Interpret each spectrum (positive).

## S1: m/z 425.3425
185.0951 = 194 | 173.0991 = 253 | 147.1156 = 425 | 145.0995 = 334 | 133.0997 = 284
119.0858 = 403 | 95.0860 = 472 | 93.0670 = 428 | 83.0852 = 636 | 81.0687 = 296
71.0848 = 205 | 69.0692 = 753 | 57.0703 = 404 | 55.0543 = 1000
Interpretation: Fragments with one fitting formula: 119.0858 C9H11+, 95.0860 C7H11+, 83.0852 C6H11+, 71.0848 C5H11+, 69.0692 C5H9+, 57.0703 C4H9+, 55.0543 C4H7+. Observed at 4.1 min.

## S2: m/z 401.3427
159.1189 = 370 | 157.1011 = 456 = C12H13+ | 145.1025 = 379 = C11H13+ | 135.1176 = 387 = C10H15+ | 109.1012 = 447 = C8H13+
107.0845 = 413 = C8H11+ | 95.0866 = 1000 = C7H11+ | 93.0705 = 536 = C7H9+ | 83.0862 = 431 = C6H11+ | 81.0702 = 573 = C6H9+
79.0552 = 470 = C6H7+ | 69.0701 = 343 = C5H9+ | 67.0533 = 473 = C5H7+ | 57.0692 = 448 = C4H9+
Interpretation: Tentative composition C27H45O2+. Confidence 0.84. Observed at 4.5 min.
Possible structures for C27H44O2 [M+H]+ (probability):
35% alfacalcidol, C=C1C(=CC=C2CCCC3(C)C2CCC3C(C)CCCC(C)C)CC(O)CC1O
6% Gefarnate, CC(C)=CCCC(C)=CCCC(C)=CCCC(=O)OCC=C(C)CCC=C(C)C
4% 3beta-hydroxy-5-cholesten-26-al, CC(C=O)CCCC(C)C1CCC2C3CC=C4CC(O)CCC4(C)C3CCC12C
55% none of these

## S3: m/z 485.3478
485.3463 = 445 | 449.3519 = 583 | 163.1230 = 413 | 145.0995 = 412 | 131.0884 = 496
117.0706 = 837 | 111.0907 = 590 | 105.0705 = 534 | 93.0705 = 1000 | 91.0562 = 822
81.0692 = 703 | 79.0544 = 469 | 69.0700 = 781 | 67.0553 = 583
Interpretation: Fragments with one fitting formula: 117.0706 C9H9+, 105.0705 C8H9+, 93.0705 C7H9+, 79.0544 C6H7+, 69.0700 C5H9+, 67.0553 C5H7+. Observed at 3.5 min.

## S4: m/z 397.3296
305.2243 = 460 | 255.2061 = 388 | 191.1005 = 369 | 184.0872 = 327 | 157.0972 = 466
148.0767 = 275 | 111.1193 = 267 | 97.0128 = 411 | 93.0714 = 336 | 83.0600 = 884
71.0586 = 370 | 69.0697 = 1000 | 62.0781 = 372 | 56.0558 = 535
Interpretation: Tentative composition C24H45O4+. A better scan would help confirm this. Some main peaks are unassigned, so the spectrum may be mixed. Observed at 4.2 min.

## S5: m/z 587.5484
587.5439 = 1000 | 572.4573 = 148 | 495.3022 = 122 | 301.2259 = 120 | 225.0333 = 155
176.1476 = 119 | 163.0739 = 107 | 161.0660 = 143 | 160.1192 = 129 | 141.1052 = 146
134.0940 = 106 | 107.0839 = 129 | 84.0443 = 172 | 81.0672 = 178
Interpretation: The ion is C36H72N2NaO2+. Another ion of the same compound would help confirm this. Observed at 4.6 min.

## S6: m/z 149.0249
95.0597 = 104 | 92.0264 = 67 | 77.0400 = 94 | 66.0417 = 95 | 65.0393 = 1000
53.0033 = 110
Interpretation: Candidate ion formulas, none certain: C5H9O3S+, score 0.08. Observed at 4.5 min.

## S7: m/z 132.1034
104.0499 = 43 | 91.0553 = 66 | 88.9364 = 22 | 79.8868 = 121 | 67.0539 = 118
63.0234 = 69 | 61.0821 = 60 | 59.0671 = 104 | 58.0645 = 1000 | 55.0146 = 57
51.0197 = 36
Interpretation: No confident match or formula. Observed at 4.5 min.

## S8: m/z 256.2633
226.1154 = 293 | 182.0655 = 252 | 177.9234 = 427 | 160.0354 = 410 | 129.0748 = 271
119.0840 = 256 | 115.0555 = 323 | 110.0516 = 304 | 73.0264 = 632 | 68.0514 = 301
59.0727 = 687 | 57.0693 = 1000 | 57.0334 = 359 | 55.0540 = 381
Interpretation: Tentative composition C16H34NO+. Observed at 4.1 min.

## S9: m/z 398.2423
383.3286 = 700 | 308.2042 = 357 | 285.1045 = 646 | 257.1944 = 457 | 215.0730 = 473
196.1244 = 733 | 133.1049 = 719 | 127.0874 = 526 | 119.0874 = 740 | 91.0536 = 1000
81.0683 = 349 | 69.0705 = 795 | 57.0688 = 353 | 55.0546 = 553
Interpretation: Fragments with one fitting formula: 127.0874 C6H11N2O+, 69.0705 C5H9+, 57.0688 C4H9+, 55.0546 C4H7+. Observed at 4.7 min.

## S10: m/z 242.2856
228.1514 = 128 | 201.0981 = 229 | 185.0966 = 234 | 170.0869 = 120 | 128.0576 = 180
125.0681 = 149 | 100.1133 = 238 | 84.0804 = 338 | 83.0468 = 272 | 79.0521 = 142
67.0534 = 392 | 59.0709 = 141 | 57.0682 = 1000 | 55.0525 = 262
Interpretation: Tentative composition C16H36N+. A better scan would help confirm this. Some main peaks are unassigned, so the spectrum may be mixed. Observed at 4.5 min.

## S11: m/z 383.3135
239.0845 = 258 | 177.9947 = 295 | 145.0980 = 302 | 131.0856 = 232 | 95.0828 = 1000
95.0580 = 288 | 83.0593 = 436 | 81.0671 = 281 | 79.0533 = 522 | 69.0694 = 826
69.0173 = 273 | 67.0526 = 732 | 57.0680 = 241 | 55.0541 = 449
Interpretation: Fragments with one fitting formula: 131.0856 C10H11+, 69.0694 C5H9+, 55.0541 C4H7+. Observed at 4.1 min.

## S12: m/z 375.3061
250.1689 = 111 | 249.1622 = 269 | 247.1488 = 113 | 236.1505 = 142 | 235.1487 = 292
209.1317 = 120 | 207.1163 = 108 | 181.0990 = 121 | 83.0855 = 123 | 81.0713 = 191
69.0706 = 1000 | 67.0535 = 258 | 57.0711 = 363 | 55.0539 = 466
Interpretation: Fragments with one fitting formula: 83.0855 C6H11+, 81.0713 C6H9+, 69.0706 C5H9+, 57.0711 C4H9+, 55.0539 C4H7+. Candidate ion formulas, none certain: C28H39+, score 0.20. Observed at 4.0 min.

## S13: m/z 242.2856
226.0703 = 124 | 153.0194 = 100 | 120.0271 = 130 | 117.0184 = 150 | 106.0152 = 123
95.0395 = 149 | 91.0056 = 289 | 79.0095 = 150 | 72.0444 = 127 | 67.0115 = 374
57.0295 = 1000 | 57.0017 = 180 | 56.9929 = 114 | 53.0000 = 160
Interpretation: The ion is C16H36N+. A better scan would help confirm this. Some main peaks are unassigned, so the spectrum may be mixed. Observed at 3.3 min.

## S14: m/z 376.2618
292.2009 = 78 = C16H26N3O2+ (C5H8O lost) | 262.0861 = 79 | 259.1661 = 70 | 210.1242 = 145 = C10H16N3O2+ (C11H18O lost) | 184.1203 = 81
126.0540 = 109 = C6H8NO2+ | 107.0851 = 78 = C8H11+ | 79.0554 = 97 = C6H7+ | 71.0477 = 114 | 69.0701 = 250 = C5H9+
58.0718 = 121 | 57.0700 = 1000 = C4H9+ | 57.0350 = 100 | 55.0564 = 78
Interpretation: Tentative composition C21H34N3O3+. A better scan would help confirm this. Confidence 0.67. Observed at 4.7 min.
Possible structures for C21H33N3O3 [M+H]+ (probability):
17% CC(C)(C)C(=O)Nc1cc(NC(=O)C(C)(C)C)cc(NC(=O)C(C)(C)C)c1
83% none of these

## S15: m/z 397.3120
183.1146 = 95 | 121.0995 = 97 | 109.0988 = 114 | 107.0824 = 89 | 105.0675 = 250
95.0849 = 162 = C7H11+ | 93.0691 = 102 = C7H9+ | 91.0517 = 151 | 83.0844 = 117 = C6H11+ | 81.0693 = 141 = C6H9+
79.0534 = 118 = C6H7+ | 70.0711 = 87 | 69.0684 = 1000 = C5H9+ | 55.0533 = 426 = C4H7+
Interpretation: The ion is C27H41O2+. Class: Steroids and steroid derivatives. A better scan would help confirm this. Confidence 0.96. Observed at 3.8 min.

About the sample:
Study organism: Marine sponges, algae and tunicates
Study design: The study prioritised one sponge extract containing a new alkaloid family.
Material: marine sponge n-BuOH extract
Method: UPLC-QTOF MS/MS, Agilent 6545
Extract: n-BuOH partition of EtOH extract
Data set: Marine Specimens Lab
